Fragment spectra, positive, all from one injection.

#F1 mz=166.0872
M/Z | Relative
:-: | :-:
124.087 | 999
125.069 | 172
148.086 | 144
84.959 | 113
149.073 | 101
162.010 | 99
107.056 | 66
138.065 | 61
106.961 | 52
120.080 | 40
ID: Tentative composition C9H12NO2+. This scan alone may not settle the call. Observed at 7.3 min.

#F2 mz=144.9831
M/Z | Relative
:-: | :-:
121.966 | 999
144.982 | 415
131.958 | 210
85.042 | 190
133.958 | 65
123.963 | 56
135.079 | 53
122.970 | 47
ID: Tentative composition C5H2N2NaS+. This scan alone may not settle the call. Much of the strong signal is not assigned to this ion. Observed at 7.4 min.

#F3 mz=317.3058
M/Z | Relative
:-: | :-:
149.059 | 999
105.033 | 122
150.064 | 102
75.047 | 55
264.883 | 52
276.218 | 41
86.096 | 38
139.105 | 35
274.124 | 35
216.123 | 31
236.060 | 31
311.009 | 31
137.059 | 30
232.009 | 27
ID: Composition C19H41O3+; not identified further. This scan alone may not settle the call. Observed at 7.4 min.

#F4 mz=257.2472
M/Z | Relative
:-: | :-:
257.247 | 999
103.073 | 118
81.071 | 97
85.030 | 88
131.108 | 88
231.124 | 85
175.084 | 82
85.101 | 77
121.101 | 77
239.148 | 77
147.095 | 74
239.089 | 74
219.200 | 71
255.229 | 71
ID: Fragments: 85.101 C6H13+, 81.071 C6H9+. Ion C16H33O2+, likely [M+H]+ of C16H32O2; structure open. Observed at 7.4 min.

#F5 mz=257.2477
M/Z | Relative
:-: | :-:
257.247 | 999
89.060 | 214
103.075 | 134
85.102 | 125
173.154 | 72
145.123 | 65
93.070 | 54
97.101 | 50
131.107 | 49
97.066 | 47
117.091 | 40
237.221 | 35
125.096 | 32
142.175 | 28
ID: Peaks explained: 173.154 C10H21O2+, 145.123 C8H17O2+, 103.075 C5H11O2+, 85.102 C6H13+. [M+H]+ of C16H32O2; probably Palmitic acid, CCCCCCCCCCCCCCCC(=O)O or a near isomer. Estimated probability 0.82. Observed at 7.5 min.
Possible structures for C16H32O2 [M+H]+ (probability): Palmitic acid, CCCCCCCCCCCCCCCC(=O)O: 48%; Methyl pentadecanoate, CCCCCCCCCCCCCCC(=O)OC: 5%; none of these: 47%

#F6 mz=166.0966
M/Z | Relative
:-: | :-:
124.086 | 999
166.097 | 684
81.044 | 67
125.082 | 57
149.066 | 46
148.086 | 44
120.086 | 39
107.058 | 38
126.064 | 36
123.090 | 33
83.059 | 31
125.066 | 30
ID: Peaks explained: 148.086 C8H10N3+, 124.086 C6H10N3+, 81.044 C4H5N2+. Ion C8H12N3O+, likely [M+H]+ of C8H11N3O; structure open. Estimated probability 0.86. Observed at 7.5 min.
Possible structures for C8H11N3O [M+H]+ (probability): N-(2,5-dimethylpyrimidin-4-yl)acetamide, CC(=O)Nc1nc(C)ncc1C (in silico): 9%; CC(=O)Nc1cnc(C)nc1C (in silico): 4%; CC(=O)Nc1nc(C)cnc1C (in silico): 4%; none of these: 83%

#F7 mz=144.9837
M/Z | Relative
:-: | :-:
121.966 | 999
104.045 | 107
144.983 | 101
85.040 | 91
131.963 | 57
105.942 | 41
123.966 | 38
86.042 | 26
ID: Tentative composition C5H2N2NaS+. This scan alone may not settle the call. Much of the strong signal is not assigned to this ion. Observed at 7.6 min.

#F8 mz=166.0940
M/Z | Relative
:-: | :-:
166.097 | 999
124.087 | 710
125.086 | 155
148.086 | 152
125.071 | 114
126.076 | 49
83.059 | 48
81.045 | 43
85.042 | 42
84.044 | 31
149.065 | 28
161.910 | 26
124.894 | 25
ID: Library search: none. Formula candidates: C6H13N3NaO+ (69% of fragment height). Observed at 7.6 min.

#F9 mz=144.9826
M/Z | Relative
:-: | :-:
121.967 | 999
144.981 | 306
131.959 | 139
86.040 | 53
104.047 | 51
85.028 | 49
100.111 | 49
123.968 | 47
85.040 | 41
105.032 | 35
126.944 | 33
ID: Likely inorganic or metal-containing ion. Estimated probability 0.80. Observed at 7.7 min.

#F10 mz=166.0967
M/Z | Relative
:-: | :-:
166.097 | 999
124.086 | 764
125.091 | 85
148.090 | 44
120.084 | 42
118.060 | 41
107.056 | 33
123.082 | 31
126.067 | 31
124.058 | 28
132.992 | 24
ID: Ion C8H12N3O+, likely [M+H]+ of C8H11N3O; structure open. This scan alone may not settle the call. Estimated probability 0.70. Observed at 7.7 min.

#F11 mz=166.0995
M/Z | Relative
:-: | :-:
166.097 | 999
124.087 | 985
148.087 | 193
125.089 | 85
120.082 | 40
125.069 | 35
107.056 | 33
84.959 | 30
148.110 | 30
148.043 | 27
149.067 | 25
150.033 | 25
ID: Fragment formulas: 148.087 C8H10N3+, 124.087 C6H10N3+. Ion C8H12N3O+, likely [M+H]+ of C8H11N3O; structure open. Estimated probability 0.83. Observed at 7.7 min.
Possible structures for C8H11N3O [M+H]+ (probability): CC(=O)Nc1ccc(C)c(N)n1 (in silico): 8%; N-(2,4-diaminophenyl)acetamide, CC(=O)Nc1ccc(N)cc1N: 8%; CC(=O)Nc1nc(N)ccc1C (in silico): 4%; CC(=O)Nc1cc(C)cc(N)n1 (in silico): 4%; none of these: 76%

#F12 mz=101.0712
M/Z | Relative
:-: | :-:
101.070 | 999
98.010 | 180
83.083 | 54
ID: Ion C4H9N2O+, likely [M+H]+ of C4H8N2O; structure open. Observed at 7.7 min.

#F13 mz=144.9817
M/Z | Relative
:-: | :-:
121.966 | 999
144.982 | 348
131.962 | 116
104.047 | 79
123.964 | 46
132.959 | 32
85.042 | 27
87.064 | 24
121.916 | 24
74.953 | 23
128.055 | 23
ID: Likely inorganic or metal-containing ion. Estimated probability 0.80. Observed at 7.7 min.

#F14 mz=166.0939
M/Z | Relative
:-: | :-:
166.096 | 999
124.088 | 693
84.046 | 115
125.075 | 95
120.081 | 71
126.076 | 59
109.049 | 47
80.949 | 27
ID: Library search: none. No formula scored well. Low-mass fragments fit 109.049 C3H9O4+. Observed at 7.8 min.

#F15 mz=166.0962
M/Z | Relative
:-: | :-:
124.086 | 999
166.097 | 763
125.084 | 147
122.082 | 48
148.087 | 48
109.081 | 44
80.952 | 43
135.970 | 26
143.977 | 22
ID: Peaks explained: 148.087 C8H10N3+, 124.086 C6H10N3+. Ion C8H12N3O+, likely [M+H]+ of C8H11N3O; structure open. Estimated probability 0.86. Observed at 7.8 min.
Possible structures for C8H11N3O [M+H]+ (probability): N-(2,5-dimethylpyrimidin-4-yl)acetamide, CC(=O)Nc1nc(C)ncc1C (in silico): 9%; CC(=O)Nc1cnc(C)nc1C (in silico): 4%; CC(=O)Nc1nc(C)cnc1C (in silico): 4%; none of these: 83%

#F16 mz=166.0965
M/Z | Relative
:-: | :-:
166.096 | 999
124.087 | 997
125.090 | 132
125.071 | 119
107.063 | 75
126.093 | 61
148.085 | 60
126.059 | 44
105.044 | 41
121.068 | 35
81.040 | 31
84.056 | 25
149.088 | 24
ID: Ion C8H12N3O+, likely [M+H]+ of C8H11N3O; structure open. This scan alone may not settle the call. Estimated probability 0.76. Observed at 7.8 min.
Possible structures for C8H11N3O [M+H]+ (probability): N-(2,5-dimethylpyrimidin-4-yl)acetamide, CC(=O)Nc1nc(C)ncc1C (in silico): 7%; CC(=O)Nc1cnc(C)nc1C (in silico): 3%; CC(=O)Nc1nc(C)cnc1C (in silico): 3%; none of these: 87%

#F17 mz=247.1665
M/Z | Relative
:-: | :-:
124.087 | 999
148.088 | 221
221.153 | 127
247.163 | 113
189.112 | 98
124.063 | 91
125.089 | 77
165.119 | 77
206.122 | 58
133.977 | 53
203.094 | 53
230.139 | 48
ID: Fragment formulas: 148.088 C8H10N3+, 124.087 C6H10N3+. Tentative composition C12H19N6+. Estimated probability 0.74. Observed at 7.9 min.

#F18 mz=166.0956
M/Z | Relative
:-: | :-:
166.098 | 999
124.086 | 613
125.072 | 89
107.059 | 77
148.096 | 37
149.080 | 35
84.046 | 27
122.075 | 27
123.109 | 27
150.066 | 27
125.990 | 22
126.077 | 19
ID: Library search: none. No formula scored well. Neutral losses: C2H2O to 124.086. Observed at 7.9 min.

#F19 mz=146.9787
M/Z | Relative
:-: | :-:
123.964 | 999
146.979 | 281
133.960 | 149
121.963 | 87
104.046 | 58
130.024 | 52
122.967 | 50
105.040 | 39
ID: Likely inorganic or metal-containing ion. Estimated probability 0.80. Observed at 7.9 min.

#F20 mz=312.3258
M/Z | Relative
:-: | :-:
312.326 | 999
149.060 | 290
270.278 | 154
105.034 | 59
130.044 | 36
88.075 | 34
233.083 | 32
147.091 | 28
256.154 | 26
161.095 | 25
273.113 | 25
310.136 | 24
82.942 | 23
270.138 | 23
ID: Tentative composition C20H42NO+. This scan alone may not settle the call. Observed at 7.9 min.

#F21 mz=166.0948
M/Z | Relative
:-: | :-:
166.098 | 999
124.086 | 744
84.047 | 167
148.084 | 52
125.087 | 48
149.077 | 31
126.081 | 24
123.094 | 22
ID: Tentative composition C10H13O2+. The selected precursor is its M+1 isotope peak. Observed at 7.9 min.

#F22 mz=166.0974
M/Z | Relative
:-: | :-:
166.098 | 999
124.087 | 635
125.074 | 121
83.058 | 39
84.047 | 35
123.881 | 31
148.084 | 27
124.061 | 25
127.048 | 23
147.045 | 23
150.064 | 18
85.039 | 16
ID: Ion C8H12N3O+, likely [M+H]+ of C8H11N3O; structure open. This scan alone may not settle the call. Estimated probability 0.71. Observed at 8.0 min.

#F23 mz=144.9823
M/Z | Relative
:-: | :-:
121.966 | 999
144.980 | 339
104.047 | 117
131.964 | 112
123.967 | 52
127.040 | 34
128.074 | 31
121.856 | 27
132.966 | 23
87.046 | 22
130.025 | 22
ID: Likely inorganic or metal-containing ion. Estimated probability 0.80. Observed at 8.1 min.

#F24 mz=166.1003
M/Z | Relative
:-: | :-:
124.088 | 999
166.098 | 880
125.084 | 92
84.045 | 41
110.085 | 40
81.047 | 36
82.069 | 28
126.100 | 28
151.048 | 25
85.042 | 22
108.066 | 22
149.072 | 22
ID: Assigned ions: 124.088 C6H10N3+, 84.045 C4H6NO+. Ion C8H12N3O+, likely [M+H]+ of C8H11N3O; structure open. Estimated probability 0.82. Observed at 8.1 min.
Possible structures for C8H11N3O [M+H]+ (probability): CC(=O)Nc1ccc(C)c(N)n1 (in silico): 8%; N-(2,4-diaminophenyl)acetamide, CC(=O)Nc1ccc(N)cc1N: 8%; CC(=O)Nc1nc(N)ccc1C (in silico): 4%; CC(=O)Nc1cc(C)cc(N)n1 (in silico): 4%; none of these: 76%

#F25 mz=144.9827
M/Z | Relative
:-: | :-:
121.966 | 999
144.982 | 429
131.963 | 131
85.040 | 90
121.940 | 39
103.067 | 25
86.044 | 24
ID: Likely inorganic or metal-containing ion. Estimated probability 0.80. Observed at 8.1 min.

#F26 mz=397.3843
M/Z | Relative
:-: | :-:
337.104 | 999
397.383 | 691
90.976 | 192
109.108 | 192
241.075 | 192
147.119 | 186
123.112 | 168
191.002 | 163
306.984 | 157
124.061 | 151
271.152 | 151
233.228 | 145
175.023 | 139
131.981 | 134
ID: Tentative composition C29H49+. This scan alone may not settle the call. Much of the strong signal is not assigned to this ion. Observed at 8.2 min.

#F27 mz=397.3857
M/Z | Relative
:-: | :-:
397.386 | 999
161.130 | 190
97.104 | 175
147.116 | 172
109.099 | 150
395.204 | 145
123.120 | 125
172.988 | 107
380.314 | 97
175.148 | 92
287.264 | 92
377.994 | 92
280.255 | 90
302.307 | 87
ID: Tentative composition C29H49+. This scan alone may not settle the call. Observed at 8.2 min.

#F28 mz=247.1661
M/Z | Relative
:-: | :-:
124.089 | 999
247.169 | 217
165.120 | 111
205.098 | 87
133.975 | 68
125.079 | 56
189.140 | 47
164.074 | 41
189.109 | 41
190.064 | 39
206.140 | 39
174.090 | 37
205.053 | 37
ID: Composition C12H19N6+; not identified further. This scan alone may not settle the call. Much of the strong signal is not assigned to this ion. Observed at 8.2 min.

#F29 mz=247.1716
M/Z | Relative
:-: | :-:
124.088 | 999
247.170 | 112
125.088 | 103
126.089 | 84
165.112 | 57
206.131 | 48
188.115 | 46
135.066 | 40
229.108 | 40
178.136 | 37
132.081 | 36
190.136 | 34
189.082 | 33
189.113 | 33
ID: Tentative composition C16H23O2+. Estimated probability 0.54. Observed at 8.2 min.

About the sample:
Species: Homo sapiens
MS platform: impact
Study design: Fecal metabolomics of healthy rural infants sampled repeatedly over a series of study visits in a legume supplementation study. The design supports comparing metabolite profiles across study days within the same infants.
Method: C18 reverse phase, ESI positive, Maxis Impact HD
Material: feces
Extract: ethanol-water (9:1)
Time: day 2
Clinical group: healthy
Dataset: Malawi Legume Study
Keywords: Stool, metabolomics
MassIVE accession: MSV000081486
